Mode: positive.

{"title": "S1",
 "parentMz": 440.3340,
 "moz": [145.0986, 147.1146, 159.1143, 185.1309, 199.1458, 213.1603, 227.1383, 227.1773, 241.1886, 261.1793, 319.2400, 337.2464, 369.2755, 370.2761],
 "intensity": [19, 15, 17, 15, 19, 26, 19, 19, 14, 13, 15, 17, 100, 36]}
Likely Cholic Acid, Methyl Ester, COC(=O)CCC(C)C1CCC2C3C(O)CC4CC(O)CCC4(C)C3CC(O)C12C or a close isomer (C25H42O5, [M+NH4]+). Class: Steroids and steroid derivatives. Retention 371 s.
Fragment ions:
- 369.2755 C25H37O2+ loss of H9NO3
- 337.2464 C24H33O+
- 227.1773 C17H23+
- 227.1383 C16H19O+
- 213.1603 C16H21+
- 199.1458 C15H19+
- 185.1309 C14H17+
- 159.1143 C12H15+
- 147.1146 C11H15+
- 145.0986 C11H13+
Chance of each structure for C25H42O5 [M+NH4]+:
- Cholic Acid, Methyl Ester, COC(=O)CCC(C)C1CCC2C3C(O)CC4CC(O)CCC4(C)C3CC(O)C12C: 9%
- COC(=O)CCC(C)C1CC(O)C2C3C(O)CC4CC(O)CCC4(C)C3CCC12C: 6%
- something else: 85%

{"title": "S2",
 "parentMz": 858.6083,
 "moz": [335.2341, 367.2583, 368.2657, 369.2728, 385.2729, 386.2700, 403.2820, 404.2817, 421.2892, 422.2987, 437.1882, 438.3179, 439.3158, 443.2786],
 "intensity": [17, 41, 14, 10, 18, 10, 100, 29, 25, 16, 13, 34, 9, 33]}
Tentative composition C50H84NO10+. Another ion of the same compound would help confirm this. Retention 350 s.
Fragment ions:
- 439.3158 C29H43O3+
- 438.3179 C25H44NO5+
- 422.2987 C28H40NO2+
- 403.2820 C25H39O4+
- 369.2728 C25H37O2+
- 367.2583 C25H35O2+
- 335.2341 C24H31O+

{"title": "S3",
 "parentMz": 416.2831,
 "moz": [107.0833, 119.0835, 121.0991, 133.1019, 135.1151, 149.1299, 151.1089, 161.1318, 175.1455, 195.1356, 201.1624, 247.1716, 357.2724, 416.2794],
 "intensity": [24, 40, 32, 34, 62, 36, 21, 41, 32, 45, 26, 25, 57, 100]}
Likely Deoxycholic acid, CC(CCC(=O)O)C1CCC2C3CCC4CC(O)CCC4(C)C3CC(O)C12C or a close isomer (C24H40O4, [M+Na]+). Class: Steroids and steroid derivatives. The selected precursor is its M+1 isotope peak. Retention 377 s.

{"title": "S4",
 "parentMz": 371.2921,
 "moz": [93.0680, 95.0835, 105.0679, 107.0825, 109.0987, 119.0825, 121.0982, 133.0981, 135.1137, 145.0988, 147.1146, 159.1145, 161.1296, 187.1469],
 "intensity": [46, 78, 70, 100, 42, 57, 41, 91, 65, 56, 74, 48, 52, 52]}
The ion is C25H39O2+. Class: Steroids and steroid derivatives. Retention 435 s.
Fragment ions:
- 187.1469 C14H19+
- 161.1296 C12H17+
- 159.1145 C12H15+
- 147.1146 C11H15+
- 145.0988 C11H13+
- 135.1137 C10H15+
- 133.0981 C10H13+
- 121.0982 C9H13+
- 119.0825 C9H11+
- 109.0987 C8H13+
- 105.0679 C8H9+
- 95.0835 C7H11+
- 93.0680 C7H9+

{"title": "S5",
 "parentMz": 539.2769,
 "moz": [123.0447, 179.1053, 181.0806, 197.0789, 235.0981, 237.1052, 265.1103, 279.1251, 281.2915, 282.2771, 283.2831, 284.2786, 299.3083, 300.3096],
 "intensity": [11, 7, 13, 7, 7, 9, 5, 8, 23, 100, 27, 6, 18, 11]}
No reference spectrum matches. Ranked ion formulas (unconfirmed): C27H43N2O7S+ (score 0.11, explains 94%). Retention 625 s.

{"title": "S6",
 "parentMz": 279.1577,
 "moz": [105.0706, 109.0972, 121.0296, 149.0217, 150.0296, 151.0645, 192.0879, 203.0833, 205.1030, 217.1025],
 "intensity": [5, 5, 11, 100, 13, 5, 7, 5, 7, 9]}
Ion C16H23O4+, likely [M+H]+ of C16H22O4; structure open. Class: Benzene and substituted derivatives. This scan alone may not settle the call. Retention 583 s.
Fragment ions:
- 149.0217 C8H5O3+
- 105.0706 C8H9+
Chance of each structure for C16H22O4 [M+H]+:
- Dibutyl phthalate, CCCCOC(=O)c1ccccc1C(=O)OCCCC: 43%
- Diisobutyl phthalate, CC(C)COC(=O)c1ccccc1C(=O)OCC(C)C: 8%
- something else: 49%

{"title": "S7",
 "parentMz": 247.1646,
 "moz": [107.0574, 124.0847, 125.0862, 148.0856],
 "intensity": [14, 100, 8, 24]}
Tentative composition C12H19N6+. Retention 794 s.
Fragment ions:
- 148.0856 C8H10N3+ loss of C4H9N3
- 124.0847 C6H10N3+
- 107.0574 C6H7N2+

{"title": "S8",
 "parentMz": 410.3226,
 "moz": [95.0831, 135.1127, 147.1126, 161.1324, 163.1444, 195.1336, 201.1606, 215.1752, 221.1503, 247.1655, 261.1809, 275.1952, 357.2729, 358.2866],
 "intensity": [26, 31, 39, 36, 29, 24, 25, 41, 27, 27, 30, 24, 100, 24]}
The ion is C24H44NO4+. Retention 373 s.

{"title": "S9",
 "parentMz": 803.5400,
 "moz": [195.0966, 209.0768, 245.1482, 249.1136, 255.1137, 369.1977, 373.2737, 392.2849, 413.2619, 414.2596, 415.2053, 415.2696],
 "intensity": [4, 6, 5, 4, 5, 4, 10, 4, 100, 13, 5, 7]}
Tentative composition C48H76NaO8+. Retention 357 s.
Fragment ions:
- 415.2696 C22H39O7+
- 373.2737 C24H37O3+
- 369.1977 C21H30NaO4+
- 195.0966 C9H16NaO3+

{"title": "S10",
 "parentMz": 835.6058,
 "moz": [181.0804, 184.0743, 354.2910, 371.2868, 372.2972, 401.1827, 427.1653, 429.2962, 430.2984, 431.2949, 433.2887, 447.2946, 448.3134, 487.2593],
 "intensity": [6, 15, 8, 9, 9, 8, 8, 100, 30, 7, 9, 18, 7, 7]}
Tentative composition C50H84NaO8+. Another ion of the same compound would help confirm this. Retention 436 s.
Fragment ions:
- 181.0804 C8H14NaO3+

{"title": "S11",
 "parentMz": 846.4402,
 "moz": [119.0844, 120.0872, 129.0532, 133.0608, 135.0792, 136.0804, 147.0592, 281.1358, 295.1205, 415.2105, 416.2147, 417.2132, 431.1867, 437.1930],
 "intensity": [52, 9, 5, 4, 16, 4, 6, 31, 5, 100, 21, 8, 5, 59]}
Tentative composition C48H64NO12+. Another ion of the same compound would help confirm this. Retention 364 s.
Fragment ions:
- 431.1867 C20H31O10+
- 281.1358 C15H21O5+
- 135.0792 C9H11O+
- 129.0532 C6H9O3+
- 119.0844 C9H11+

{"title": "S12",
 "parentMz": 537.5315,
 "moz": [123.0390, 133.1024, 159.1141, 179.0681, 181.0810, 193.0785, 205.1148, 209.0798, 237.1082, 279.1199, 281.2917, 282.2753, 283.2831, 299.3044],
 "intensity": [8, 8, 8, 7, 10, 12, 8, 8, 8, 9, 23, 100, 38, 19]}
Ion C34H69N2O2+, likely [M+H]+ of C34H68N2O2; structure open. This scan alone may not settle the call. Retention 626 s.
Fragment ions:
- 299.3044 C18H39N2O+
- 282.2753 C18H36NO+
- 281.2917 C18H37N2+
- 159.1141 C12H15+
Chance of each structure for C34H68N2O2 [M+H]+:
- N-[2-(hexadecanoylamino)ethyl]hexadecanamide, CCCCCCCCCCCCCCCC(=O)NCCNC(=O)CCCCCCCCCCCCCCC: 25%
- 2-hexyl-N-[2-(2-hexyldecanoylamino)ethyl]decanamide, CCCCCCCCC(CCCCCC)C(=O)NCCNC(=O)C(CCCCCC)CCCCCCCC: 3%
- something else: 72%

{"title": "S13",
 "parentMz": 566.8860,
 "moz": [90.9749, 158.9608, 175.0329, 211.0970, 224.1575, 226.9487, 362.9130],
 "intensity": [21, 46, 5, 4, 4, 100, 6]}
Reads as inorganic or metal-containing ion. Retention 793 s.

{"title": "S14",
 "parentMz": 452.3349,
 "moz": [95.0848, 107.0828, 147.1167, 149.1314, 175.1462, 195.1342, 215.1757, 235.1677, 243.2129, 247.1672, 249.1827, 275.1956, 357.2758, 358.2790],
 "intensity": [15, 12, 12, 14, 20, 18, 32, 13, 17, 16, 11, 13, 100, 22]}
Tentatively CC(=O)OC1CCC2(C)C(CCC3C2CC(O)C2(C)C(C(C)CCC(=O)O)CCC32)C1 or a related isomer (C26H42O5, [M+NH4]+). Retention 375 s.
Fragment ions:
- 357.2758 C24H37O2+ loss of C2H9NO3
- 275.1956 C18H27O2+
- 249.1827 C16H25O2+
- 247.1672 C16H23O2+
- 235.1677 C15H23O2+
- 215.1757 C16H23+
- 195.1342 C12H19O2+
- 175.1462 C13H19+
- 149.1314 C11H17+
- 147.1167 C11H15+
- 107.0828 C8H11+
- 95.0848 C7H11+
Chance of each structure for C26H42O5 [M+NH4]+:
- CC(=O)OC1CCC2(C)C(CCC3C2CC(O)C2(C)C(C(C)CCC(=O)O)CCC32)C1: 30%
- CC(=O)OC1CC2C(CCC3CC(O)CCC32C)C2CCC(C(C)CCC(=O)O)C12C: 13%
- CC(=O)OC1CCC2(C)C(C1)CC(O)C1C2CCC2(C)C(C(C)CCC(=O)O)CCC12: 10%
- CC(=O)OC1CC2CC(O)CCC2(C)C2CCC3(C)C(C(C)CCC(=O)O)CCC3C12: 5%
- CC(=O)OC1CCC2(C)C3CCC4(C)C(C(C)CCC(=O)O)CCC4C3CCC2(O)C1: 5%
- something else: 37%

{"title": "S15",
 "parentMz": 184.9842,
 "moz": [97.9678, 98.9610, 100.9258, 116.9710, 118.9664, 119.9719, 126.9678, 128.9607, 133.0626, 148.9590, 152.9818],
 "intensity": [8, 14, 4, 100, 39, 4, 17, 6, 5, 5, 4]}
Reads as inorganic or metal-containing ion. Retention 800 s.

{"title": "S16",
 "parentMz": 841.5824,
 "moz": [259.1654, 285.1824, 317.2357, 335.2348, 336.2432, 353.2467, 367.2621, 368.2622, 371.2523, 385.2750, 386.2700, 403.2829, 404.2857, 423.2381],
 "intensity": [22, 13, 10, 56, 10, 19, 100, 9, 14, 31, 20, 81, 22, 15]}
Tentative composition C50H81O10+. This scan alone may not settle the call. Retention 350 s.
Fragment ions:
- 423.2381 C23H35O7+
- 403.2829 C25H39O4+
- 371.2523 C24H35O3+
- 335.2348 C24H31O+
- 285.1824 C19H25O2+
- 259.1654 C17H23O2+

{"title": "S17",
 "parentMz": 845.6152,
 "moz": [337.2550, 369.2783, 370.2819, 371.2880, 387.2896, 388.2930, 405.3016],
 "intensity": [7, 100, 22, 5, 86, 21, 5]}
The ion is C50H85O10+. This scan alone may not settle the call. Retention 370 s.
Fragment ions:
- 387.2896 C25H39O3+
- 369.2783 C25H37O2+
- 337.2550 C17H37O6+
Chance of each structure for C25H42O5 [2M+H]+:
- Cholic Acid, Methyl Ester, COC(=O)CCC(C)C1CCC2C3C(O)CC4CC(O)CCC4(C)C3CC(O)C12C: 30%
- COC(=O)CCC(C)C1CC(O)C2C3C(O)CC4CC(O)CCC4(C)C3CCC12C: 3%
- COC(=O)CCC(C)C1CCC2C3CCC4(O)CC(O)CCC4(C)C3CC(O)C12C: 3%
- something else: 64%

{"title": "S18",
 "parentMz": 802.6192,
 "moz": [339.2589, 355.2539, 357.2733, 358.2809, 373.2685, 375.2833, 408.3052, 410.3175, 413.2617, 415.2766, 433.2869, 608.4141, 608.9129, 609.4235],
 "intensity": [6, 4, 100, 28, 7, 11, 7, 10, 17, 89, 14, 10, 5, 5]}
Tentative composition C48H84NO8+. Another ion of the same compound would help confirm this. Retention 378 s.
Fragment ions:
- 609.4235 C35H61O8+
- 608.4141 C34H58NO8+
- 415.2766 C26H39O4+
- 413.2617 C26H37O4+
- 410.3175 C24H44NO4+
- 408.3052 C24H42NO4+
- 375.2833 C24H39O3+
- 373.2685 C24H37O3+
- 357.2733 C24H37O2+

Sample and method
Source: Mus musculus
Acquired on: maXis
Preparation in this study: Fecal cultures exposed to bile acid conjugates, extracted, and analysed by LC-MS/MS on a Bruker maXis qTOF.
Run details: method: LC-MS maXis; treatment: Leu-conjugated bile acid; dose: 50 uM; material: fecal culture
Dataset: Fecul Cultures with Microbially Conjugated Bile Acids
Accession: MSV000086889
